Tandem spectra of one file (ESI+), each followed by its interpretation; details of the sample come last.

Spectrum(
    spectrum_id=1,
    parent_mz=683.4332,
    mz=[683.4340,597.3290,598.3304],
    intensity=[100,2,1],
    ion=["C37H63O11+ (precursor)","C31H49O11+ loss of C6H14",""]
)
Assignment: [M+H]+ of C37H62O11; best candidate, uncertain: Dereplicator Identification - 26-deoxylaidlomycin, CCC(=O)OC(C(C)C(=O)O)C(C)C1OC2(CCC(C)(C3CCC(C)(C4OC(C5OC(C)(O)C(C)CC5C)CC4C)O3)O2)CC(O)C1C. A better scan would help confirm this. Confidence 0.59. Observed at 499 s.
Candidates for C37H62O11 [M+H]+, with the chance of each: Dereplicator Identification - 26-deoxylaidlomycin, CCC(=O)OC(C(C)C(=O)O)C(C)C1OC2(CCC(C)(C3CCC(C)(C4OC(C5OC(C)(O)C(C)CC5C)CC4C)O3)O2)CC(O)C1C (0.59); CCC(=O)OC(C(C)C(=O)O)C(C)C1OC2(CCC1C)CCC(C)(C1CCC(C)(C3OC(C4OC(O)(CO)C(C)CC4C)CC3C)O1)O2 (in silico) (0.03); not listed (0.38)

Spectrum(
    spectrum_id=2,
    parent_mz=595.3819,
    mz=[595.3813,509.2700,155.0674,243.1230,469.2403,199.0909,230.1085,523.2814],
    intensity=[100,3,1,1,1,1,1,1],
    ion=["C33H55O9+ (precursor)","C27H41O9+ loss of C6H14","","C12H19O5+","C24H37O9+ loss of C9H18","","",""]
)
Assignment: Ion formula probably C33H55O9+. Confidence 0.84. Observed at 502 s.

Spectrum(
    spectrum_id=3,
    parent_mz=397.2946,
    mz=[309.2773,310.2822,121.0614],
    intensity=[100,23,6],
    ion=["C20H37O2+ loss of C3H4O3","",""]
)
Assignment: Ion formula probably C23H41O5+. Another ion of the same compound would help confirm this. Confidence 0.75. Observed at 508 s.

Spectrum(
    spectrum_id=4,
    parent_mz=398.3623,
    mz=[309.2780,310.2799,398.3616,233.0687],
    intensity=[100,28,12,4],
    ion=["C20H37O2+ loss of C4H11NO","","C24H48NO3+ (precursor)",""]
)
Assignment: [M]+ of C24H48NO3; a weak lead is CCCCCCCCC=CCCCCCCCC(=O)OCC[N+](C)(C)CCO or something close to it. Likely class: Fatty Acyls. Confidence 0.58. Observed at 510 s.
Candidates for C24H48NO3 [M]+, with the chance of each: CCCCCCCCC=CCCCCCCCC(=O)OCC[N+](C)(C)CCO (0.58); not listed (0.42)

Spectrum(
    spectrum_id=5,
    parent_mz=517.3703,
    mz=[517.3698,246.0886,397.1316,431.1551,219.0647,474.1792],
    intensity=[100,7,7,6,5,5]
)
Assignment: Ion formula probably C26H54NaO8+. Another ion of the same compound would help confirm this. Observed at 510 s.

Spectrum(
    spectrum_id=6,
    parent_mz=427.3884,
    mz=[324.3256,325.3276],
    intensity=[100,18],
    ion=["C21H42NO+ loss of C4H9NO2",""]
)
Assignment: [M+H]+ of C25H50N2O3; a weak lead is carboxymethyl-dimethyl-[3-(octadecanoylamino)propyl]azanium, CCCCCCCCCCCCCCCCCC(=O)NCCC[N+](C)(C)CC(=O)[O-] or something close to it. Confidence 0.69. Observed at 511 s.
Candidates for C25H50N2O3 [M+H]+, with the chance of each: carboxymethyl-dimethyl-[3-(octadecanoylamino)propyl]azanium, CCCCCCCCCCCCCCCCCC(=O)NCCC[N+](C)(C)CC(=O)[O-] (0.69); CC(C)CCCCCCCCCCCCCCC(=O)NCCC[N+](C)(C)CC(=O)[O-] (0.06); not listed (0.25)

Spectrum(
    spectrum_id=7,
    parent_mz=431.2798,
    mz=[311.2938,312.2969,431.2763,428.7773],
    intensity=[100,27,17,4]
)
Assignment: The ion is C26H39O5+. A better scan would help confirm this. Observed at 533 s.

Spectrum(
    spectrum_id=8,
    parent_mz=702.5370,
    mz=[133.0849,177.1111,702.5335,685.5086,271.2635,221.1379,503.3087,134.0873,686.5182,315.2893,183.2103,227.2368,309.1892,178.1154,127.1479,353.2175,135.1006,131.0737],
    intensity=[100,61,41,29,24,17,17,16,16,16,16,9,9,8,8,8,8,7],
    ion=["C6H13O3+","","C35H76NO12+ (precursor)","C35H73O12+ loss of NH3","C17H35O2+","C10H21O5+","C22H47O12+ loss of C13H29N","","","C19H39O3+","C13H27+","C15H31O+","C14H29O7+","","C9H19+","C16H33O8+","C6H15O3+",""]
)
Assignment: Likely formula C35H72O12 ([M+NH4]+, ion C35H76NO12+). Likely class: Organooxygen compounds. Confidence 0.80. Observed at 539 s.
Candidates for C35H72O12 [M+NH4]+, with the chance of each: CCCCCCCCCCCCCOCCOCCOCCOCCOCCOCCOCCOCCOCCOCCOCCO (0.32); CC(C)CCCCCCCCCCOCCOCCOCCOCCOCCOCCOCCOCCOCCOCCOCCO (0.04); not listed (0.64)

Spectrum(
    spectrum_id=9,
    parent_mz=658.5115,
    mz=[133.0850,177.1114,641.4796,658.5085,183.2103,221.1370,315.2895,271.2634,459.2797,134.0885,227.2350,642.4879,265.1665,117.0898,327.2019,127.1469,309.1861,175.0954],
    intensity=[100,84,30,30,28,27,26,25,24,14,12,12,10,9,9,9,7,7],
    ion=["C6H13O3+","","C33H69O11+ loss of NH3","C33H72NO11+ (precursor)","C13H27+","C10H21O5+","C19H39O3+","C17H35O2+","C20H43O11+ loss of C13H29N","","C15H31O+","","C12H25O6+","C6H13O2+","C14H31O8+","C9H19+","C21H25O2+","C8H15O4+"]
)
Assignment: [M+NH4]+ of C33H68O11; a weak lead is C13-Alcohol-10-ethoxylate, CCCCCCCCCCCCCOCCOCCOCCOCCOCCOCCOCCOCCOCCOCCO or something close to it. Likely class: Organooxygen compounds. Confidence 0.52. Observed at 540 s.
Candidates for C33H68O11 [M+NH4]+, with the chance of each: C13-Alcohol-10-ethoxylate, CCCCCCCCCCCCCOCCOCCOCCOCCOCCOCCOCCOCCOCCOCCO (0.41); CC(C)CCCCCCCCCCOCCOCCOCCOCCOCCOCCOCCOCCOCCOCCO (0.04); not listed (0.55)

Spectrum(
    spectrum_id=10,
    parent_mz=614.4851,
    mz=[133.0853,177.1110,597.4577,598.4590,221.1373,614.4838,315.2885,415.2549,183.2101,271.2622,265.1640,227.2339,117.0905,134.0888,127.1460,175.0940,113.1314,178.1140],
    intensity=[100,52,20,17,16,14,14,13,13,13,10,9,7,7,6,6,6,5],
    ion=["C6H13O3+","","C31H65O10+ loss of NH3","C30H64NO10+ loss of CH4","C10H21O5+","C31H68NO10+ (precursor)","C19H39O3+","C18H39O10+ loss of C13H29N","C13H27+","C17H35O2+","C12H25O6+","","C6H13O2+","","","","C8H17+",""]
)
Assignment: [M+NH4]+ of C31H64O10; a weak lead is CCCCCCCCCCCCCOCCOCCOCCOCCOCCOCCOCCOCCOCCO or something close to it. Likely class: Organooxygen compounds. Confidence 0.51. Observed at 542 s.
Candidates for C31H64O10 [M+NH4]+, with the chance of each: CCCCCCCCCCCCCOCCOCCOCCOCCOCCOCCOCCOCCOCCO (0.37); CC(C)CCCCCCCCCCOCCOCCOCCOCCOCCOCCOCCOCCOCCO (0.06); CCCCCCCCCCC(C)COCCOCCOCCOCCOCCOCCOCCOCCOCCO (0.04); not listed (0.53)

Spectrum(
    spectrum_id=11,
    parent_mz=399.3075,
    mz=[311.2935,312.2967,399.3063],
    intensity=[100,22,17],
    ion=["C20H39O2+ loss of CH5NaO3","","C21H44NaO5+ (precursor)"]
)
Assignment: [M+Na]+ of C21H44O5; a weak lead is 2-[2-[2-(2-tridecan-7-yloxyethoxy)ethoxy]ethoxy]ethanol, CCCCCCC(CCCCCC)OCCOCCOCCOCCO or something close to it. Likely class: Organooxygen compounds. Another ion of the same compound would help confirm this. Confidence 0.52. Observed at 544 s.

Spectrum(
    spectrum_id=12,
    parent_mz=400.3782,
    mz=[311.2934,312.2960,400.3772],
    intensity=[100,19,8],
    ion=["C20H39O2+ loss of C4H11NO","","C24H50NO3+ (precursor)"]
)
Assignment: [M]+ of C24H50NO3; a weak lead is 2-hydroxyethyl-dimethyl-(2-octadecanoyloxyethyl)azanium, CCCCCCCCCCCCCCCCCC(=O)OCC[N+](C)(C)CCO or something close to it. Confidence 0.59. Observed at 546 s.
Candidates for C24H50NO3 [M]+, with the chance of each: 2-hydroxyethyl-dimethyl-(2-octadecanoyloxyethyl)azanium, CCCCCCCCCCCCCCCCCC(=O)OCC[N+](C)(C)CCO (0.59); not listed (0.41)

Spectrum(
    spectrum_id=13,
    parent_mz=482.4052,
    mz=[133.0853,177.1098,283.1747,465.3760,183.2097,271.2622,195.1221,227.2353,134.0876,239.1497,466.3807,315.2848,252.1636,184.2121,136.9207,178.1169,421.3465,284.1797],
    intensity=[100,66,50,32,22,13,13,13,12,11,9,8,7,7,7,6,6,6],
    ion=["","","C12H27O7+ loss of C13H29N","C25H53O7+ loss of NH3","C13H27+","","C8H19O5+","C15H31O+","","C10H23O6+","","","","","","","",""]
)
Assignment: Likely formula C25H52O7 ([M+NH4]+, ion C25H56NO7+). Likely class: Organooxygen compounds. A better scan would help confirm this. Confidence 0.92. Observed at 547 s.
Candidates for C25H52O7 [M+NH4]+, with the chance of each: CCCCCCCCCCCCCOCCOCCOCCOCCOCCOCCO (0.16); CC(C)CCCCCCCCCCOCCOCCOCCOCCOCCOCCO (0.12); not listed (0.72)

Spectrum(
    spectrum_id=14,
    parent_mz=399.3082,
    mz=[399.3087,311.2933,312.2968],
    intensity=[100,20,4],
    ion=["C21H44NaO5+ (precursor)","C20H39O2+ loss of CH5NaO3",""]
)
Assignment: [M+Na]+ of C21H44O5; a weak lead is 2-[2-[2-(2-tridecan-7-yloxyethoxy)ethoxy]ethoxy]ethanol, CCCCCCC(CCCCCC)OCCOCCOCCOCCO or something close to it. Likely class: Organooxygen compounds. Another ion of the same compound would help confirm this. Confidence 0.52. Observed at 549 s.

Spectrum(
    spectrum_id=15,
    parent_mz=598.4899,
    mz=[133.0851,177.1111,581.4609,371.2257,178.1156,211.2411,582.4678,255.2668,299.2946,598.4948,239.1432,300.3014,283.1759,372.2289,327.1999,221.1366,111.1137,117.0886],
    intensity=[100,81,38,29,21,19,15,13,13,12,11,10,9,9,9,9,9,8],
    ion=["","","C31H65O9+ loss of NH3","C16H35O9+","","C15H31+","","C17H35O+","C19H39O2+","C31H68NO9+ (precursor)","C17H19O+","","C12H27O7+","","C14H31O8+","","",""]
)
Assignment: [M+NH4]+ of C31H64O9; a weak lead is CCCCCCCCCCCCCCCOCCOCCOCCOCCOCCOCCOCCOCCO or something close to it. Likely class: Organooxygen compounds. Confidence 0.51. Observed at 599 s.
Candidates for C31H64O9 [M+NH4]+, with the chance of each: CCCCCCCCCCCCCCCOCCOCCOCCOCCOCCOCCOCCOCCO (0.41); not listed (0.59)

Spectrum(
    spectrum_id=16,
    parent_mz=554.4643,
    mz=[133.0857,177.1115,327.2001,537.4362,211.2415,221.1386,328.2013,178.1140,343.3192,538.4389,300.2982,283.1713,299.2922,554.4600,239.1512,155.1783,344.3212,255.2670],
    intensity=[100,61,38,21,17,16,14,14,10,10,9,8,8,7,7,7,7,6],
    ion=["","","C14H31O8+","C29H61O8+ loss of NH3","C15H31+","","","","","","","","C19H39O2+","C29H64NO8+ (precursor)","","C11H23+","","C17H35O+"]
)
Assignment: [M+NH4]+ of C29H60O8; a weak lead is CCCCCCCCCCCCCCCOCCOCCOCCOCCOCCOCCOCCO or something close to it. Likely class: Organooxygen compounds. Confidence 0.54. Observed at 601 s.
Candidates for C29H60O8 [M+NH4]+, with the chance of each: CCCCCCCCCCCCCCCOCCOCCOCCOCCOCCOCCOCCO (0.54); not listed (0.46)

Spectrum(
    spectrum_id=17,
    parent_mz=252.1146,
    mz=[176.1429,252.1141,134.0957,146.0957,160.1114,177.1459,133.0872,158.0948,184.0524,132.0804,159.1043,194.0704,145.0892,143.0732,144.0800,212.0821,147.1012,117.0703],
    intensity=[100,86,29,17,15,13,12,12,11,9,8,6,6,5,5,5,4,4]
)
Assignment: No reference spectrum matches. Formula candidates: C14H19ClNO+ 0.46. Precursor loses C5H8 to 184.0524. Observed at 853 s.

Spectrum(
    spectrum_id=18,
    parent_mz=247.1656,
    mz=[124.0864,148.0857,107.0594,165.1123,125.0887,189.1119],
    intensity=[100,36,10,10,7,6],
    ion=["C6H10N3+ loss of C6H9N3","C8H10N3+ loss of C4H9N3","C6H7N2+ loss of C6H12N4","C8H13N4+ loss of C4H6N2","","C10H13N4+ loss of C2H6N2"]
)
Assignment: Ion formula probably C12H19N6+. Confidence 0.74. Observed at 854 s.

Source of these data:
Study organism: Homo sapiens
Instrument: maXis
Run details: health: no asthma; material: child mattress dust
Project: Mattress Dust
Repository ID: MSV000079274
